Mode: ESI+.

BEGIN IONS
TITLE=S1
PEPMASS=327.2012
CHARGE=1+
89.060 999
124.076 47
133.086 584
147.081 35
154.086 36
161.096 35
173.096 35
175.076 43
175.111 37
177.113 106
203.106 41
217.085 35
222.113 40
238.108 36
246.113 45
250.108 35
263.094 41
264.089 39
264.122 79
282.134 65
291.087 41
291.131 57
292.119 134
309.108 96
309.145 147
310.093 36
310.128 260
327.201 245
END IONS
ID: Tentatively heptaethylene glycol, OCCOCCOCCOCCOCCOCCOCCO or a related isomer (C14H30O8, [M+H]+). Estimated probability 0.67. It comes off at 3.0 min.
Candidates for C14H30O8 [M+H]+, with the chance of each: heptaethylene glycol, OCCOCCOCCOCCOCCOCCOCCO, p=13%; not listed, p=87%
Peak formulas, by exact mass: 89.060 = C4H9O2+; 133.086 = C6H13O3+; 175.076 = C11H11O2+; 177.113 = C8H17O4+; 327.201 = precursor

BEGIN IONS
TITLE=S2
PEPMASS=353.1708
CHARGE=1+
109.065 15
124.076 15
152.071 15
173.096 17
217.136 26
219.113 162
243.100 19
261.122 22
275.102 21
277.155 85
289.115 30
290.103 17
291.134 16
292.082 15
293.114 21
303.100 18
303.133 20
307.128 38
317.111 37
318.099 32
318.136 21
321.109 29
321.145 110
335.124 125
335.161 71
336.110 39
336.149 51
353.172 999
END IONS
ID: Likely formula C17H24N2O6 ([M+H]+, ion C17H25N2O6+). This scan alone may not settle the call. Estimated probability 0.76. It comes off at 3.0 min.
Peak formulas, by exact mass: 109.065 = C7H9O+; 124.076 = C7H10NO+; 152.071 = C8H10NO2+; 173.096 = C12H13O+; 219.113 = C12H15N2O2+; 275.102 = C14H15N2O4+ (C3H10O2 lost); 277.155 = C15H21N2O3+ (C2H4O3 lost); 290.103 = C15H16NO5+ (C2H9NO lost); 291.134 = C15H19N2O4+ (C2H6O2 lost); 293.114 = C14H17N2O5+ (C3H8O lost); 303.133 = C16H19N2O4+ (CH6O2 lost); 321.145 = C16H21N2O5+ (CH4O lost); 335.161 = C17H23N2O5+ (H2O lost); 353.172 = precursor

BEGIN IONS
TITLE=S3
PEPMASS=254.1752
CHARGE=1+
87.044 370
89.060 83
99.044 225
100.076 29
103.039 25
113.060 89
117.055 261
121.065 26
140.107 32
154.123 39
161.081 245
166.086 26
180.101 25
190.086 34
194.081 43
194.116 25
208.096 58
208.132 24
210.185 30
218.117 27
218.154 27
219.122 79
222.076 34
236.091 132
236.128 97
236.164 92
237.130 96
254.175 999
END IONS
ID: Best ion formula, uncertain: C14H24NO3+. Estimated probability 0.82. It comes off at 3.0 min.
Peak formulas, by exact mass: 87.044 = C4H7O2+; 99.044 = C5H7O2+; 100.076 = C5H10NO+; 103.039 = C4H7O3+; 113.060 = C6H9O2+; 117.055 = C5H9O3+; 121.065 = C8H9O+; 140.107 = C8H14NO+; 154.123 = C9H16NO+; 166.086 = C9H12NO2+ (C5H12O lost); 180.101 = C10H14NO2+ (C4H10O lost); 210.185 = C13H24NO+ (CO2 lost); 218.154 = C14H20NO+ (2 H2O lost); 236.164 = C14H22NO2+ (H2O lost); 254.175 = precursor

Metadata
Source given for the study: Ocean Environmental Samples
Acquired on: Q Exactive
This injection: method: Q Exactive
Dataset: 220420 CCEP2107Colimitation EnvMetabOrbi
